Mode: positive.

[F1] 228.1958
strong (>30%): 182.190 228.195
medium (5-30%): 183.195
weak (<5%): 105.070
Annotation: C13H26NO2+; most likely C13H25NO2 as [M+H]+. No structure assigned. Class: Carboxylic acids and derivatives. Confidence 0.89. RT 2.9 min.
Peaks:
  m/z 105.070 C8H9+
  m/z 182.190 C12H24N+ loss of CH2O2
  m/z 228.195 precursor

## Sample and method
Sample origin: Cyanobacteria
Mass spectrometer: maXis
Project: Cyanobacteria Plate 32 33 34
Keywords: cyanobacterial extracts
MassIVE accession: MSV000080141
